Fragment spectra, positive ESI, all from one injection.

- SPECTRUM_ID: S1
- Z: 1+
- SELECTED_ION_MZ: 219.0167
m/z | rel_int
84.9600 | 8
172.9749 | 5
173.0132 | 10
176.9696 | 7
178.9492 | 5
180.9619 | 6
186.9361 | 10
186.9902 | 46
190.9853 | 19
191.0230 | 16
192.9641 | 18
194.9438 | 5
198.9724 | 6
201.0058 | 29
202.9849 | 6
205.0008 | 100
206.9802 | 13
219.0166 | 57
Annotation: Best ion formula, uncertain: C7H8ClN2O4+. RT 94 s.
Peak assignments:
172.9749 C5H2ClN2O3+ (C2H6O lost)
176.9696 C4H2ClN2O4+ (C3H6 lost)
186.9902 C6H4ClN2O3+ (CH4O lost)
190.9853 C5H4ClN2O4+ (C2H4 lost)
201.0058 C7H6ClN2O3+ (H2O lost)
202.9849 C6H4ClN2O4+ (CH4 lost)
205.0008 C6H6ClN2O4+ (CH2 lost)
219.0166 precursor

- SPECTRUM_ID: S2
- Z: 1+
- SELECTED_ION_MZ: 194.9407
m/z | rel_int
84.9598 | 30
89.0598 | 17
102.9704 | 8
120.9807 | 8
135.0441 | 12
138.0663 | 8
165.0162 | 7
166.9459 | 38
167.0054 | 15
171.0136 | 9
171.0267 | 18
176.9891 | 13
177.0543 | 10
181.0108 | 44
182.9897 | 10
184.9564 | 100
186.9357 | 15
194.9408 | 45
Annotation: Precursor loses CO to 166.9459. RT 94 s.

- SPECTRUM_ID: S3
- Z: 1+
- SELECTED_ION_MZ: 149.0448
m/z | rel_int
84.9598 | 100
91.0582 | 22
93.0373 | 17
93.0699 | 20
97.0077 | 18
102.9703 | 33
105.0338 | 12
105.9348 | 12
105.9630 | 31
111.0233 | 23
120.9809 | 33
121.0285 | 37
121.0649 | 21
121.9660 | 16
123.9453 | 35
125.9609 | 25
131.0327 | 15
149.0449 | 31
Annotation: Best ion formula, uncertain: C5H9O5+. May be an in-source fragment. Some main peaks are unassigned, so the spectrum may be mixed. RT 95 s.

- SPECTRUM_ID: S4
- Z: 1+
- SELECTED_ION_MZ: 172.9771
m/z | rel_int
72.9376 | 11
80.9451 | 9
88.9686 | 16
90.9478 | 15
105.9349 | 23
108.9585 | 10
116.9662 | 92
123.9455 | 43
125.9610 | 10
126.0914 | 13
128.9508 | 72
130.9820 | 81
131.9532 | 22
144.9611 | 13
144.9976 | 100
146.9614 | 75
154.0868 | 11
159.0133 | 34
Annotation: Reads as inorganic or metal-containing ion. RT 96 s.

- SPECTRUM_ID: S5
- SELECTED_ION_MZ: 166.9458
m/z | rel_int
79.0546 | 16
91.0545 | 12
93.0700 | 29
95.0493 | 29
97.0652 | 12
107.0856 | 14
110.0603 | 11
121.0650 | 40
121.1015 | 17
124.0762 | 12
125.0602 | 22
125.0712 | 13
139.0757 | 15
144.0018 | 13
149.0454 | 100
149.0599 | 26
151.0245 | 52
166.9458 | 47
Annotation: No annotation. RT 101 s.

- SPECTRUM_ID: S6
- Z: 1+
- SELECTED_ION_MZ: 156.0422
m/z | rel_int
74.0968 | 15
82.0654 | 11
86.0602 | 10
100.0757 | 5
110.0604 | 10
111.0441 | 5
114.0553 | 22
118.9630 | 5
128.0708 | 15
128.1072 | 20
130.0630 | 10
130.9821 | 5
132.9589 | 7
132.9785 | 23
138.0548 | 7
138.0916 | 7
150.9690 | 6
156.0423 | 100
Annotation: Small ions: 111.0441 C6H7O2+. RT 102 s.

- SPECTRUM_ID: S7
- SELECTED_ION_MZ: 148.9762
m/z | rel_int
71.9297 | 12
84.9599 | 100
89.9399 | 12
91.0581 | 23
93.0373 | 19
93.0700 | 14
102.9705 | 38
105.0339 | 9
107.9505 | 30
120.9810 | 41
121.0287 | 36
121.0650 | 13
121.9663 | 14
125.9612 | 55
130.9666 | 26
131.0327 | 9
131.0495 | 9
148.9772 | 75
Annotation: Precursor loses H2O to 130.9666, CO to 120.9810, CH2O2 to 102.9705, CH2O2 + H2O to 84.9599. RT 103 s.

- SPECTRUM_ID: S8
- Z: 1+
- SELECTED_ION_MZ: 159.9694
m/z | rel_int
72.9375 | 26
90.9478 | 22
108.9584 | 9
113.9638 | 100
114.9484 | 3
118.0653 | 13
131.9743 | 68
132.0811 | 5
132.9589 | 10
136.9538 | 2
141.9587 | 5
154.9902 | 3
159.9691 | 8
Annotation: Reads as inorganic or metal-containing ion. RT 105 s.

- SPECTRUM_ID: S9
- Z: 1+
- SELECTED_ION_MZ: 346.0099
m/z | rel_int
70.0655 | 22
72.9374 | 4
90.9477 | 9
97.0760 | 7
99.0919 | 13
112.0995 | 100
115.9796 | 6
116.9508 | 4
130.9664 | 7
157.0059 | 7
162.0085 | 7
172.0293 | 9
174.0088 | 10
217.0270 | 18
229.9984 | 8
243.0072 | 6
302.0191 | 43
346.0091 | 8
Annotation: Precursor loses CO2 to 302.0191. Small ions: 99.0919 C5H11N2+, 97.0760 C5H9N2+, 70.0655 C4H8N+. Often a marker: 70.0655 (proline immonium); isomers are possible. RT 110 s.

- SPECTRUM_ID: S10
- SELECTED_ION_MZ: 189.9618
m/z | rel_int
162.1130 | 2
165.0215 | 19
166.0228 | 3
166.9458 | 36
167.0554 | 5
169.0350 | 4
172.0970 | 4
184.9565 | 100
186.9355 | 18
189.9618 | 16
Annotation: Reads as inorganic or metal-containing ion. RT 112 s.

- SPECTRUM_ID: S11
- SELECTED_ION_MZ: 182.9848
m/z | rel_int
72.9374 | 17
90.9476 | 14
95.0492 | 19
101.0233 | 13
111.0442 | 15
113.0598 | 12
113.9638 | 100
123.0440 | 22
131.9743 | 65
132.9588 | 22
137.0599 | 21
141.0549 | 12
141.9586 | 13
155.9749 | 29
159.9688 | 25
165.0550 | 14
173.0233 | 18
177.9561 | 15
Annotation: Likely iron adduct ion: FeC5H7N2O2+. RT 116 s.

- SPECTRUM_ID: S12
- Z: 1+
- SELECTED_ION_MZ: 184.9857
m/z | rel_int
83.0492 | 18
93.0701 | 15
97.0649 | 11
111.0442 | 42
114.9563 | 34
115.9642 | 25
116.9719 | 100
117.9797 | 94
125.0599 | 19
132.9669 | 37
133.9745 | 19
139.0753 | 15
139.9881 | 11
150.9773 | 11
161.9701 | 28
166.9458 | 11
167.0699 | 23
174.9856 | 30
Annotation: No annotation. RT 117 s.

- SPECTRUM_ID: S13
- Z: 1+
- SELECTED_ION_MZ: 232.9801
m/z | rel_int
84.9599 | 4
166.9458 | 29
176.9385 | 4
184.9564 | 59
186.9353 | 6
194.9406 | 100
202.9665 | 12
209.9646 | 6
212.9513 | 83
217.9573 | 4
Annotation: Reads as inorganic or metal-containing ion. RT 119 s.

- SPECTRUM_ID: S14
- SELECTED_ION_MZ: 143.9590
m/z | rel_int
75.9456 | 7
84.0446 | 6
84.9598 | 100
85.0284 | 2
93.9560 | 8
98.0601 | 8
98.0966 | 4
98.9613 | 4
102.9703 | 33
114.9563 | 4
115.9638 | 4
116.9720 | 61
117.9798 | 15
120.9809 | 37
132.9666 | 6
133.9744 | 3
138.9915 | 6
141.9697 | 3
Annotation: Reads as inorganic or metal-containing ion. RT 122 s.

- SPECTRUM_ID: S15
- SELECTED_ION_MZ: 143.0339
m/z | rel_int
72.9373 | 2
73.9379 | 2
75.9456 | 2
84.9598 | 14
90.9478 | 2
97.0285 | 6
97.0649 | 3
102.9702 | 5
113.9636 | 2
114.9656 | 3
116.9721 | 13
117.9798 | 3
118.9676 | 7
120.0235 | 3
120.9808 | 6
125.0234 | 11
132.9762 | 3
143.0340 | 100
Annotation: Ion C6H7O4+, likely [M+H]+ of C6H6O4; structure open. RT 126 s.

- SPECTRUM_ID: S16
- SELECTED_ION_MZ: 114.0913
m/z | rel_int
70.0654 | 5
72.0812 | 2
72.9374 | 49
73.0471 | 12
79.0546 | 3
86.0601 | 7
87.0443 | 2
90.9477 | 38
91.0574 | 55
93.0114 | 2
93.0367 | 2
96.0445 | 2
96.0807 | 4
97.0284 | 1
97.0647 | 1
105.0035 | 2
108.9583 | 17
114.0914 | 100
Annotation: Ion formula C6H12NO+; adduct and structure open. This ion alone may not settle the call. Some main peaks are unassigned, so the spectrum may be mixed. RT 137 s.

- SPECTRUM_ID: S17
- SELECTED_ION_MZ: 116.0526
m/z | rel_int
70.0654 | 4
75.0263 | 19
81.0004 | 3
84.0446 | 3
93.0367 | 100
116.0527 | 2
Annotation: Likely aluminium adduct ion: AlC3H9N2O+. RT 138 s.

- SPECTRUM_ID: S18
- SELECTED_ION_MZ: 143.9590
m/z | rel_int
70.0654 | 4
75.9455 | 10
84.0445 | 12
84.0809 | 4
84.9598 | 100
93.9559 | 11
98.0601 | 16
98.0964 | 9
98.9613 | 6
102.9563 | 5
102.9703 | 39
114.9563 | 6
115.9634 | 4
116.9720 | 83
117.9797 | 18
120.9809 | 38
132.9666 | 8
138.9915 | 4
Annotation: Reads as inorganic or metal-containing ion. RT 143 s.

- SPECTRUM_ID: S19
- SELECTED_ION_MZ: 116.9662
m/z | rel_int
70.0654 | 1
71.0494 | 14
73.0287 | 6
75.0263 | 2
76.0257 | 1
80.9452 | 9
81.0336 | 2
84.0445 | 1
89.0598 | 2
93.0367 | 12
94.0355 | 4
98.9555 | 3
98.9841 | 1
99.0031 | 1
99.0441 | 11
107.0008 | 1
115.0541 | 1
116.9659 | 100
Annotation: Precursor loses H2O to 98.9555, 2 H2O to 80.9452. RT 146 s.

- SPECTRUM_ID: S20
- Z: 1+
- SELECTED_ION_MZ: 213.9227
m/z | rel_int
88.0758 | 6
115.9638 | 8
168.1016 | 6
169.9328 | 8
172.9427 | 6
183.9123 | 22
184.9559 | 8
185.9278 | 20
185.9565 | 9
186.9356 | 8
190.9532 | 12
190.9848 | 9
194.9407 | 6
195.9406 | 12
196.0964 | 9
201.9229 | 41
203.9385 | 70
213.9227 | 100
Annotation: Reads as inorganic or metal-containing ion. RT 146 s.

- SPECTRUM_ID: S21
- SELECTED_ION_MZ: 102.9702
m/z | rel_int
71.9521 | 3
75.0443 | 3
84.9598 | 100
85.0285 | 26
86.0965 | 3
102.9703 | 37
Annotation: Precursor loses H2O to 84.9598. RT 148 s.

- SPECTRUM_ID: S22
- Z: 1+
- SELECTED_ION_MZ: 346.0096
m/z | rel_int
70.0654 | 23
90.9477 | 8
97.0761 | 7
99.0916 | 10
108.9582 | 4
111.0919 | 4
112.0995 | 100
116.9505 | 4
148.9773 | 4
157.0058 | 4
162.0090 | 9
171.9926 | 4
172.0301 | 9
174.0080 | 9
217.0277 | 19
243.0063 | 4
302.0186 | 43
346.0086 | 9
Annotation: Small ions: 99.0916 C5H11N2+, 97.0761 C5H9N2+, 70.0654 C4H8N+. Often a marker: 70.0654 (proline immonium); isomers are possible. RT 150 s.

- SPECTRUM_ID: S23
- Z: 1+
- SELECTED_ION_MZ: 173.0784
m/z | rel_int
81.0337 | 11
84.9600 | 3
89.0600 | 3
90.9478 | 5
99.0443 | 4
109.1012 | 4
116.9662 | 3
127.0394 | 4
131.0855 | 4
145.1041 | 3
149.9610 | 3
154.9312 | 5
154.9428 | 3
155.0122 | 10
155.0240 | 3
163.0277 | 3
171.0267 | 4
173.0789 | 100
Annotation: Small ions: 127.0394 C6H7O3+, 99.0443 C5H7O2+, 89.0600 C4H9O2+. Often a marker: 89.0600 (polyethylene glycol unit); isomers are possible. RT 157 s.

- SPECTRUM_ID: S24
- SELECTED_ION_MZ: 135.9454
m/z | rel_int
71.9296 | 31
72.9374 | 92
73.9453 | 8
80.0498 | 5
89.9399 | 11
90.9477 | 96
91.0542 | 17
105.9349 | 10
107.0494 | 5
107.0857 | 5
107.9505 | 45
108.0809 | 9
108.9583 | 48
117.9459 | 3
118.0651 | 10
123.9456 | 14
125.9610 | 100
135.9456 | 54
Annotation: Reads as inorganic or metal-containing ion. RT 161 s.

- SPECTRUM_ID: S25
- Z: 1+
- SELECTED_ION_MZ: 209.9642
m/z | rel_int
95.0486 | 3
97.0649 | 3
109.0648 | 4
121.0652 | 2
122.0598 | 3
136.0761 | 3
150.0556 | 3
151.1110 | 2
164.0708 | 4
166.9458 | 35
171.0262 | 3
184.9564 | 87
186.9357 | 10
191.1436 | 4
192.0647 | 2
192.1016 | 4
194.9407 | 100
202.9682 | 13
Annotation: Reads as inorganic or metal-containing ion. RT 163 s.

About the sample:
Mass spectrometer: Q Exactive
Method: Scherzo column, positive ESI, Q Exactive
Run type: blank
Data set: Tomato Endophyte Positive Mode
Keywords: Tomato, Endophyte
MassIVE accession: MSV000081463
